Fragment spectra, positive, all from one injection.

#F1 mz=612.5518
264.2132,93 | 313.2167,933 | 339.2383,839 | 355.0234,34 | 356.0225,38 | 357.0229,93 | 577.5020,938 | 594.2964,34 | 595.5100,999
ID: Best ion formula, uncertain: C37H74NO5+. A better scan would help confirm this. tR 53.3 min.

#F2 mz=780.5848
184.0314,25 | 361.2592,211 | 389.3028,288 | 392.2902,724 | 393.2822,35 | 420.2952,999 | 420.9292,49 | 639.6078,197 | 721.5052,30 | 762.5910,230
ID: Ion formula C45H83NO7P+; adduct and structure open. tR 53.4 min.

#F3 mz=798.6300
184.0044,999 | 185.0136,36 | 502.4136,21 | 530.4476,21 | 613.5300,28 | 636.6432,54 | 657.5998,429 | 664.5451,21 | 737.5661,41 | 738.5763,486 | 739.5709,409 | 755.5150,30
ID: Best ion formula, uncertain: C46H89NO7P+. tR 53.6 min.
Assigned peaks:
- 636.6432 = C45H82N+
- 738.5763 = C43H81NO6P+ (loss of C3H8O)

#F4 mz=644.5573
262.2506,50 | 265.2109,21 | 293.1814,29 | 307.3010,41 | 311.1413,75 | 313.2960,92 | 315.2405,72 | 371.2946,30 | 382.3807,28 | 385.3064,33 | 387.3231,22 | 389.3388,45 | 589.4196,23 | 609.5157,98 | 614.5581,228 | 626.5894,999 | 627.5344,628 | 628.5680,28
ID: Best ion formula, uncertain: C41H74NO4+. A better scan would help confirm this. Much of the strong signal is not assigned to this ion. tR 52.8 min.

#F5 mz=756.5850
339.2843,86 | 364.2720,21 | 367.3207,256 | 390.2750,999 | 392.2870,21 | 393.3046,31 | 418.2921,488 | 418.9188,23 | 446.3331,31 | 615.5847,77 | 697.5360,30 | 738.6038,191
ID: Best ion formula, uncertain: C43H83NO7P+. Class: Glycerophospholipids. Confidence 0.87. tR 52.9 min.
Assigned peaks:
- 339.2843 = C21H39O3+
- 367.3207 = C23H43O3+

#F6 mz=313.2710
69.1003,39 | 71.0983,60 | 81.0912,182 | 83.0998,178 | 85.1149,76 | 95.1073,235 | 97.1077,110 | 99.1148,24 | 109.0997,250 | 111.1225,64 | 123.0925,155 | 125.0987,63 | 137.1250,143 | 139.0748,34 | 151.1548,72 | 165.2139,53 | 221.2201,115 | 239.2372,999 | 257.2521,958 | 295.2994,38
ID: Best ion formula, uncertain: C19H37O3+. Much of the strong signal is not assigned to this ion. tR 53.5 min.

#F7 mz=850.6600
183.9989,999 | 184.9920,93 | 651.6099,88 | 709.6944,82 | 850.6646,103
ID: Tentatively the lipid PC 42:3 (C50H94NO8P, [M+H-H2O]+). A better scan would help confirm this. Confidence 0.64. tR 52.7 min.
Assigned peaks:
- 183.9989 = C3H7NO6P+
- 850.6646 = C50H93NO7P+ (precursor)

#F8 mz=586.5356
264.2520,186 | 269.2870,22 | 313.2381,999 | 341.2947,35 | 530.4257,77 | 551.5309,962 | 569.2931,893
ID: Best ion formula, uncertain: C35H72NO5+. A better scan would help confirm this. Confidence 0.79. tR 53.5 min.
Assigned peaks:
- 313.2381 = C18H33O4+

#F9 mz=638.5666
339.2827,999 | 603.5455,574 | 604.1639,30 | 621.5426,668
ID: Ion formula C39H76NO5+; adduct and structure open. A better scan would help confirm this. Much of the strong signal is not assigned to this ion. tR 53.5 min.

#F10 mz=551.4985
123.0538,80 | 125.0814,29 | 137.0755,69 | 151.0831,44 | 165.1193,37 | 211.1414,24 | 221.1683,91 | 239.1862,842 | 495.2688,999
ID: Best ion formula, uncertain: C35H67O4+. A better scan would help confirm this. tR 53.6 min.

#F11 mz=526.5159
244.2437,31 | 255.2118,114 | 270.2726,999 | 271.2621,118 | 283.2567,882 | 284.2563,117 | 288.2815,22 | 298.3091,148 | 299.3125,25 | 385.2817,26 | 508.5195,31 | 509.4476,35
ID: Ion formula C33H68NO3+; adduct and structure open. A better scan would help confirm this. tR 52.8 min.

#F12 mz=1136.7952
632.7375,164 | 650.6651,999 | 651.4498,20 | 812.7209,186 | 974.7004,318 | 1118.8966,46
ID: [M+H]+ of C60H113NO18; a weak lead is iGb3Cer d18:0/24:1, CCCCCCCCC=CCCCCCCCCCCCCCC(=O)NC(COC1OC(CO)C(OC2OC(CO)C(O)C(OC3OC(CO)C(O)C(O)C3O)C2O)C(O)C1O)C(O)CCCCCCCCCCCCCCC or something close to it. A better scan would help confirm this. Confidence 0.50. tR 52.8 min.
Structure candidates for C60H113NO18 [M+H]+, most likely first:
- CCCCCCCCCCCCCC=CC(O)C(COC1OC(CO)C(OC2OC(CO)C(OC3OC(CO)C(O)C(O)C3O)C(O)C2O)C(O)C1O)NC(=O)CCCCCCCCCCCCCCCCCCCCCCC: 19%
- Gb3Cer d18:0/24:1, CCCCCCCCC=CCCCCCCCCCCCCCC(=O)NC(COC1OC(CO)C(OC2OC(CO)C(OC3OC(CO)C(O)C(O)C3O)C(O)C2O)C(O)C1O)C(O)CCCCCCCCCCCCCCC: 5%
- CCCCCCCCCCCCCC=CC(O)C(COC1OC(CO)C(O)C(OC2OC(CO)C(O)C(O)C2O)C1OC1OC(CO)C(O)C(O)C1O)NC(=O)CCCCCCCCCCCCCCCCCCCCCCC: 4%
- iGb3Cer d18:0/24:1, CCCCCCCCC=CCCCCCCCCCCCCCC(=O)NC(COC1OC(CO)C(OC2OC(CO)C(O)C(OC3OC(CO)C(O)C(O)C3O)C2O)C(O)C1O)C(O)CCCCCCCCCCCCCCC: 4%
- something else: 68%

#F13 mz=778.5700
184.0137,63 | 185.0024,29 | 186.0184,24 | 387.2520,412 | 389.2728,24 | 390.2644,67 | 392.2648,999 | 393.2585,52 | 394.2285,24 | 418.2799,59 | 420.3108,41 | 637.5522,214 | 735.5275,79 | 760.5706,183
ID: Ion formula C45H81NO7P+; adduct and structure open. A better scan would help confirm this. tR 52.9 min.

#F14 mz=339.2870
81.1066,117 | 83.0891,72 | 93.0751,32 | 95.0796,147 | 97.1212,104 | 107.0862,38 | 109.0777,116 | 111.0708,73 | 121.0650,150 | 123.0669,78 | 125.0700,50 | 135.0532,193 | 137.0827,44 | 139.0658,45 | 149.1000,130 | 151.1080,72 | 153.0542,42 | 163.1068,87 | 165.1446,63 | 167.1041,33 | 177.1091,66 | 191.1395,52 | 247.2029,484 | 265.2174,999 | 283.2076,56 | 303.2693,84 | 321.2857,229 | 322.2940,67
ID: Best ion formula, uncertain: C21H39O3+. Much of the strong signal is not assigned to this ion. tR 53.4 min.

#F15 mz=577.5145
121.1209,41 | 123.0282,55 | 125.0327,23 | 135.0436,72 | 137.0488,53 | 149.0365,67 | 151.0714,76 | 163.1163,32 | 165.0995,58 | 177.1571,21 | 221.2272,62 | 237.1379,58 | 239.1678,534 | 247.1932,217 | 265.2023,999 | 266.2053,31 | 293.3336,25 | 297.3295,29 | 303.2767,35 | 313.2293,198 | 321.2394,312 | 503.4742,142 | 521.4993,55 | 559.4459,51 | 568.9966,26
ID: Best ion formula, uncertain: C37H69O4+. A better scan would help confirm this. tR 53.1 min.

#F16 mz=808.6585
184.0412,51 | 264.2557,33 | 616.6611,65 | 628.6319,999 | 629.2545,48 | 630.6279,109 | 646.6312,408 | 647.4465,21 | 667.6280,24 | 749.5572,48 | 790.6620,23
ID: C48H90NO8+; most likely C48H89NO8 as [M+H]+. No structure assigned. Class: Sphingolipids. A better scan would help confirm this. Confidence 0.90. tR 53.0 min.
Assigned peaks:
- 628.6319 = C43H82NO+
- 646.6312 = C46H80N+

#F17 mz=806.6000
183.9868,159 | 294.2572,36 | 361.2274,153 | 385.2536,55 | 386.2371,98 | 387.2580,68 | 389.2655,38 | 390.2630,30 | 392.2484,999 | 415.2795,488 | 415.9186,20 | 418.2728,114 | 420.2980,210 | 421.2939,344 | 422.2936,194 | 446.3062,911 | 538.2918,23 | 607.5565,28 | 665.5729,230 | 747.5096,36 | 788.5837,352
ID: Best ion formula, uncertain: C47H85NO7P+. A better scan would help confirm this. Confidence 0.72. tR 52.9 min.
Assigned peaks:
- 788.5837 = C47H83NO6P+ (loss of H2O)

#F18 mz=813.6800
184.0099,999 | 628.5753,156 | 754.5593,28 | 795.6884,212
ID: Best ion formula, uncertain: C47H94N2O6P+. A better scan would help confirm this. tR 53.0 min.

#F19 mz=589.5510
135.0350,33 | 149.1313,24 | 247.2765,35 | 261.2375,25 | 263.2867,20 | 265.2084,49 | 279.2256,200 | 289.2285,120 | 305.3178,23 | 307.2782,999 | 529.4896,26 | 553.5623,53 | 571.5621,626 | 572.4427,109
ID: Ion formula C39H73O3+; adduct and structure open. A better scan would help confirm this. Much of the strong signal is not assigned to this ion. tR 53.1 min.

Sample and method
Species: Homo sapiens
Acquired on: LTQ Orbitrap Velos
Study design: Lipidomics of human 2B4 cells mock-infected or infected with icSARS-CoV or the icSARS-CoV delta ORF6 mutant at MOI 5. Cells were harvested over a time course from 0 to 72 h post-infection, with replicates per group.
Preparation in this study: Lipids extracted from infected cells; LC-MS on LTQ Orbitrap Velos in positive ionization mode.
Material: cells
Treatment: icSARS-CoV delta ORF6 mutant infection
Method: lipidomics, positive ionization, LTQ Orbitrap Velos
Dose: MOI 5
Time: 72 h post-infection
Strain: 2B4
Study: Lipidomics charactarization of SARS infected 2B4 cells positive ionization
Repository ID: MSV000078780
